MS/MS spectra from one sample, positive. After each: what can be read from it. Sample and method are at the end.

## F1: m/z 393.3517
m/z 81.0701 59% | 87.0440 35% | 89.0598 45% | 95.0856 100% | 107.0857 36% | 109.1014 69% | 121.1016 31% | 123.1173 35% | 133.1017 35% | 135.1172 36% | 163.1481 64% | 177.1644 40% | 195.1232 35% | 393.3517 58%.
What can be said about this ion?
Tentative composition C29H45+. Observed at 6.8 min.
Assigned peaks: m/z 393.3517 C29H45+ precursor; m/z 177.1644 C13H21+; m/z 163.1481 C12H19+; m/z 135.1172 C10H15+; m/z 133.1017 C10H13+; m/z 123.1173 C9H15+; m/z 121.1016 C9H13+; m/z 109.1014 C8H13+; m/z 107.0857 C8H11+; m/z 95.0856 C7H11+; m/z 81.0701 C6H9+

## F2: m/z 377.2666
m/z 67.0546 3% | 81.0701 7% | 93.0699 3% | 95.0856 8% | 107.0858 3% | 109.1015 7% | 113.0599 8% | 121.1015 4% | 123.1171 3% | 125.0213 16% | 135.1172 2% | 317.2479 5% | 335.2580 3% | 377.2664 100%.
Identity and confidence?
Likely formula C21H38O4 ([M+Na]+, ion C21H38NaO4+). This scan alone may not settle the call. Observed at 6.8 min.
Assigned peaks: m/z 377.2664 C21H38NaO4+ precursor; m/z 335.2580 C21H35O3+ loss of H3NaO; m/z 317.2479 C21H33O2+ loss of H5NaO2; m/z 135.1172 C10H15+; m/z 125.0213 C4H6NaO3+; m/z 123.1171 C9H15+; m/z 121.1015 C9H13+; m/z 113.0599 C6H9O2+; m/z 109.1015 C8H13+; m/z 107.0858 C8H11+; m/z 95.0856 C7H11+; m/z 93.0699 C7H9+; m/z 81.0701 C6H9+; m/z 67.0546 C5H7+
Ranked candidates for C21H38O4 [M+Na]+: Persenone B, CCCCCCCCCCCCCC=CC(=O)CC(O)COC(C)=O: 39%; other: 61%

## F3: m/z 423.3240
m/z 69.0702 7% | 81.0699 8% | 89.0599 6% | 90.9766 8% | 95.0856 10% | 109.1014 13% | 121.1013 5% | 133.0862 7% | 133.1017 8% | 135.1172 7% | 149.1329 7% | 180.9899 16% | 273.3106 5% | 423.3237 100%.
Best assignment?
Likely formula C27H44O2 ([M+Na]+, ion C27H44NaO2+). Another ion of the same compound would help confirm this. Observed at 7.1 min.
Assigned peaks: m/z 423.3237 C27H44NaO2+ precursor; m/z 149.1329 C11H17+; m/z 135.1172 C10H15+; m/z 133.1017 C10H13+; m/z 121.1013 C9H13+; m/z 109.1014 C8H13+; m/z 95.0856 C7H11+; m/z 81.0699 C6H9+; m/z 69.0702 C5H9+

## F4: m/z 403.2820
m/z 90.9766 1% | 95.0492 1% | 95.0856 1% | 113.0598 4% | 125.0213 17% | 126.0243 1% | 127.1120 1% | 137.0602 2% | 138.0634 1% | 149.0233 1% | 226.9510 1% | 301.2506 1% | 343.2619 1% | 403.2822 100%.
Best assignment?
Likely formula C23H40O4 ([M+Na]+, ion C23H40NaO4+). Observed at 6.9 min.
Assigned peaks: m/z 403.2822 C23H40NaO4+ precursor; m/z 343.2619 C21H36NaO2+ loss of C2H4O2; m/z 137.0602 C8H9O2+; m/z 127.1120 C8H15O+; m/z 125.0213 C4H6NaO3+; m/z 113.0598 C6H9O2+; m/z 95.0856 C7H11+
Ranked candidates for C23H40O4 [M+Na]+: Persin, CCCCCC=CCC=CCCCCCCCC(=O)CC(O)COC(C)=O: 34%; CCC=CC(CC)CC(=CC1(CC)CC(CC)C(CC(=O)OC)OO1)CC: 3%; other: 63%

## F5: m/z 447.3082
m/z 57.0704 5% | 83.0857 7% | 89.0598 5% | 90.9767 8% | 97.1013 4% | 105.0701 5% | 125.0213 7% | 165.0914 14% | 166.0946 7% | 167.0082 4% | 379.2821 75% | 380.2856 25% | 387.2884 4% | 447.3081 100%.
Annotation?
Likely formula C25H44O5 ([M+Na]+, ion C25H44NaO5+). Another ion of the same compound would help confirm this. Observed at 7.0 min.
Assigned peaks: m/z 447.3081 C25H44NaO5+ precursor; m/z 387.2884 C23H40NaO3+ loss of C2H4O2; m/z 379.2821 C21H40NaO4+ loss of C4H4O; m/z 165.0914 C10H13O2+; m/z 125.0213 C4H6NaO3+; m/z 105.0701 C8H9+; m/z 97.1013 C7H13+; m/z 83.0857 C6H11+; m/z 57.0704 C4H9+

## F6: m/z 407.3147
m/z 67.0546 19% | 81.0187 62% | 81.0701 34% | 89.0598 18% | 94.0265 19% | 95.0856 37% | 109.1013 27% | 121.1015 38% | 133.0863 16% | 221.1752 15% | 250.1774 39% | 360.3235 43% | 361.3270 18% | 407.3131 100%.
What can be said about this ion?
Small ions: 133.0863 C6H13O3+, 121.1015 C9H13+, 109.1013 C8H13+, 95.0856 C7H11+, 89.0598 C4H9O2+, 81.0701 C6H9+, 67.0546 C5H7+. Possible markers: 133.0863 (polyethylene glycol unit), 89.0598 (polyethylene glycol unit). Observed at 7.0 min.

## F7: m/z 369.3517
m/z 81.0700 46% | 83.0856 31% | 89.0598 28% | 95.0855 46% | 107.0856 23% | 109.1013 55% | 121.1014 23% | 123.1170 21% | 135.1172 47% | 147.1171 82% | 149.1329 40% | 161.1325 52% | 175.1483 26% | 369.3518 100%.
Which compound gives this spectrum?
Tentatively 5-beta-cholestan-3-beta,6-beta-diol, CC(C)CCCC(C)C1CCC2C3CC(O)C4CC(O)CCC4(C)C3CCC12C or a related isomer (C27H48O2, [M+H-2H2O]+). Class: Steroids and steroid derivatives. Observed at 7.9 min.
Assigned peaks: m/z 369.3518 C27H45+ precursor; m/z 175.1483 C13H19+; m/z 161.1325 C12H17+; m/z 149.1329 C11H17+; m/z 147.1171 C11H15+; m/z 135.1172 C10H15+; m/z 123.1170 C9H15+; m/z 121.1014 C9H13+; m/z 109.1013 C8H13+; m/z 107.0856 C8H11+; m/z 95.0855 C7H11+; m/z 83.0856 C6H11+; m/z 81.0700 C6H9+
Ranked candidates: Cholesterol, CC(C)CCCC(C)C1CCC2C3CC=C4CC(O)CCC4(C)C3CCC12C as [M+H-H2O]+: 30%; 5-beta-cholestan-3-beta,6-beta-diol, CC(C)CCCC(C)C1CCC2C3CC(O)C4CC(O)CCC4(C)C3CCC12C as [M+H-2H2O]+: 5%; other: 65%

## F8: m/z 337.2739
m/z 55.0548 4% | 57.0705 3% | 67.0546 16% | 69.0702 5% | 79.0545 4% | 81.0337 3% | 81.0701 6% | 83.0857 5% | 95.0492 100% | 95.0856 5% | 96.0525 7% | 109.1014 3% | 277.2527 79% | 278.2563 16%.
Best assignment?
Tentative composition C21H37O3+. Observed at 6.8 min.
Assigned peaks: m/z 277.2527 C19H33O+ loss of C2H4O2; m/z 95.0856 C7H11+; m/z 95.0492 C6H7O+; m/z 83.0857 C6H11+; m/z 81.0701 C6H9+; m/z 69.0702 C5H9+; m/z 67.0546 C5H7+

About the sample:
Organism: Homo sapiens
Mass spectrometer: Q Exactive
Study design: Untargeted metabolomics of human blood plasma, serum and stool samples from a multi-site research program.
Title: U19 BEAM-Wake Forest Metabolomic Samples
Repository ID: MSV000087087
